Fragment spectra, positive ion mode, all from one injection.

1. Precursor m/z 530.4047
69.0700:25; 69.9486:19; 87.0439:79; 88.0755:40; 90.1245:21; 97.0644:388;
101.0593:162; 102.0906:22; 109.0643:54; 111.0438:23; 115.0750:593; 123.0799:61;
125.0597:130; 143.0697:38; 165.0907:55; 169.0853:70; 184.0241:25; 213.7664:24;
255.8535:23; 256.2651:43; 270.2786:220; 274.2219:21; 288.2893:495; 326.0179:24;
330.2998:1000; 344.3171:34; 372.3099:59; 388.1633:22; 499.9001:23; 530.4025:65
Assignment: Best ion formula, uncertain: C29H56NO7+. Retention time: 8.7 min.
Annotated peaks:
87.0439 C4H7O2+
97.0644 C6H9O+
101.0593 C5H9O2+
109.0643 C7H9O+
115.0750 C6H11O2+
123.0799 C8H11O+
125.0597 C7H9O2+
165.0907 C10H13O2+
169.0853 C9H13O3+
270.2786 C17H36NO+
288.2893 C17H38NO2+
330.2998 C19H40NO3+
372.3099 C21H42NO4+
530.4025 precursor

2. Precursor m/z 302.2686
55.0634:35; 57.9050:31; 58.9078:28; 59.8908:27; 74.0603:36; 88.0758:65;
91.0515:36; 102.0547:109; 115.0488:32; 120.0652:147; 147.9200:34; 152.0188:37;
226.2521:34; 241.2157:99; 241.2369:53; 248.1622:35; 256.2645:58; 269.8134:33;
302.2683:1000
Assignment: Best ion formula, uncertain: C17H36NO3+. Likely class: Carboxylic acids and derivatives. Retention time: 8.0 min.
Annotated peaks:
74.0603 C3H8NO+
88.0758 C4H10NO+
102.0547 C4H8NO2+
120.0652 C4H10NO3+
226.2521 C15H32N+
241.2157 C15H29O2+
302.2683 precursor

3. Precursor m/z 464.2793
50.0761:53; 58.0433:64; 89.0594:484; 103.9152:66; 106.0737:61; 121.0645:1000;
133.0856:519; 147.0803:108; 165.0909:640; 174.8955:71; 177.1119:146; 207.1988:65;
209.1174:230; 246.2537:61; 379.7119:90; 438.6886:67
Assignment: Best ion formula, uncertain: C29H38NO4+. This ion alone may not settle the call. Retention time: 6.1 min.
Annotated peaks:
121.0645 C8H9O+
147.0803 C10H11O+
165.0909 C10H13O2+
209.1174 C12H17O3+

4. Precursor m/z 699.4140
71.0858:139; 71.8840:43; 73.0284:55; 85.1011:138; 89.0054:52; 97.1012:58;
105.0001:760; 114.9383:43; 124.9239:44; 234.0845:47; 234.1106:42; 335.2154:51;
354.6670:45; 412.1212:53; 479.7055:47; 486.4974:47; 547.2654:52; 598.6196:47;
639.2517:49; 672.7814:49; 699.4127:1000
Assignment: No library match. No confident formula. Retention time: 12.3 min.

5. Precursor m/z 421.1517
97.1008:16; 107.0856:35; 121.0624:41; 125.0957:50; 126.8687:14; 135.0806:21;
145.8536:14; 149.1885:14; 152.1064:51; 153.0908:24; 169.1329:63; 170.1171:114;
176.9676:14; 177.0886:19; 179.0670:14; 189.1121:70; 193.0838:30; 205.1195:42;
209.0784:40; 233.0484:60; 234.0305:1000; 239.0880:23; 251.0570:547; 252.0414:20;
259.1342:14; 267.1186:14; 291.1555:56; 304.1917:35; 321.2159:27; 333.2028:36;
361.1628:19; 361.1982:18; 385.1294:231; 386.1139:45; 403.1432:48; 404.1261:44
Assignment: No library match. Tentative formulas, best first: C17H26N4NaO5S+, score 0.15. Precursor loses 2 H2O to 385.1294. Retention time: 6.9 min.

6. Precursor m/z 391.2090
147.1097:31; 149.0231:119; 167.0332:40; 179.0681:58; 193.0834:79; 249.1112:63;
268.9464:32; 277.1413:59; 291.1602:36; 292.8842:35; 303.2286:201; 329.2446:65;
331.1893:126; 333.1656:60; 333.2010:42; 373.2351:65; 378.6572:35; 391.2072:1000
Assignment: Best ion formula, uncertain: C20H32NaO6+. Retention time: 8.4 min.
Annotated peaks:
149.0231 C8H5O3+
167.0332 C8H7O4+
179.0681 C8H12NaO3+
193.0834 C9H14NaO3+
249.1112 C14H17O4+
303.2286 C18H32NaO2+
331.1893 C20H27O4+
333.1656 C17H26NaO5+
391.2072 precursor

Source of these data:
Instrument: LTQ Orbitrap Elite
Run type: blank
Title: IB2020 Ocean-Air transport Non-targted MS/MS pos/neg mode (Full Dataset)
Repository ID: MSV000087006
